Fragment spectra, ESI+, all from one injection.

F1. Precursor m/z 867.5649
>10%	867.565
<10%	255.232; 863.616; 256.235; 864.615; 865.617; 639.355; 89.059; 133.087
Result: Best ion formula, uncertain: C42H84NaO16+. This ion alone may not settle the call. It comes off at 404 s.

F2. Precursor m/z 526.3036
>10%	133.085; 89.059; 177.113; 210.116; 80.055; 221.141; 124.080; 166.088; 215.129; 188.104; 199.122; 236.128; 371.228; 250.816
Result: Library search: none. Formula: undetermined. Small ions: 89.059 C4H9O2+. Possible markers: 89.059 (polyethylene glycol unit). It comes off at 225 s.

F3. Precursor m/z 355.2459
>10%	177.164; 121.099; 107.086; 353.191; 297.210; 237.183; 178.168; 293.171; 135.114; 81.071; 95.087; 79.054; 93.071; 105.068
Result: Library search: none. Formula: undetermined. Small ions: 79.054 C6H7+. It comes off at 338 s.

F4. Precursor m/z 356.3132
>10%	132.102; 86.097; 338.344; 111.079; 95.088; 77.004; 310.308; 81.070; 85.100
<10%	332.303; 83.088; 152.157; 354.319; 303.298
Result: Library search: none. Formula: undetermined. Neutral losses: CH2O2 to 310.308. Small ions: 132.102 C6H14NO2+, 86.097 C5H12N+, 81.070 C6H9+. Possible markers: 86.097 (leucine or isoleucine immonium). It comes off at 425 s.

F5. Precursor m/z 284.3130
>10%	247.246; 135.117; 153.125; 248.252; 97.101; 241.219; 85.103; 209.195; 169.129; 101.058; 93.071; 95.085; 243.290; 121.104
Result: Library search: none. Formula: undetermined. It comes off at 462 s.

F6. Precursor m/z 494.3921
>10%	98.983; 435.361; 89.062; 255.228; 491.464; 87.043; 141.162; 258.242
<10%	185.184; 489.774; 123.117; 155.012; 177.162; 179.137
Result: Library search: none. Formula: undetermined. Small ions: 123.117 C9H15+. It comes off at 534 s.

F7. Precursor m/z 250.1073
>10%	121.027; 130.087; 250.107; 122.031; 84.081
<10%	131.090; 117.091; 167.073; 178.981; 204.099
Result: Best ion formula, uncertain: C13H16NO4+. This ion alone may not settle the call. Estimated probability 0.73. It comes off at 172 s.
Peaks:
250.107: precursor
130.087: C6H12NO2+
121.027: C7H5O2+
84.081: C5H10N+

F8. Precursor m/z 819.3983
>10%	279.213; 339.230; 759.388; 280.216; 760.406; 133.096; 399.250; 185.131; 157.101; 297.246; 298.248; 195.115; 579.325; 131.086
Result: Best ion formula, uncertain: C39H63O18+. This scan alone may not settle the call. It comes off at 357 s.

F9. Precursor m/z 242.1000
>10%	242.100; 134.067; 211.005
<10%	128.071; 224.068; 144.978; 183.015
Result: Composition C9H17NNaO5+; not identified further. This scan alone may not settle the call. It comes off at 41 s.

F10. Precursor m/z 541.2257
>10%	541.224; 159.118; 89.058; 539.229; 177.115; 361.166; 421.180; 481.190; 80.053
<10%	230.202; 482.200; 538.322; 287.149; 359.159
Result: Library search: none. Formula: undetermined. It comes off at 268 s.

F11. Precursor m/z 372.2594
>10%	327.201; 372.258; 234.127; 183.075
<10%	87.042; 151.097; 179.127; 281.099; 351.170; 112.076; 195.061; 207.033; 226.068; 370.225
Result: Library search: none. Formula: undetermined. Neutral losses: C2H7N to 327.201. Small ions: 151.097 C6H15O4+, 112.076 C6H10NO+. It comes off at 135 s.

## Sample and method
Source: Homo sapiens
MS platform: maXis
Preparation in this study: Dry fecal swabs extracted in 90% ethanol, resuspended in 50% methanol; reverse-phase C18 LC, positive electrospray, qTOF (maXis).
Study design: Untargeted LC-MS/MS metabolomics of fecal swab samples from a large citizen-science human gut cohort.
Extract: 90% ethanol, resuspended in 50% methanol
Material: feces
Clinical group: unhealthy (not otherwise specified)
Dataset: AmericanGut3K dataset
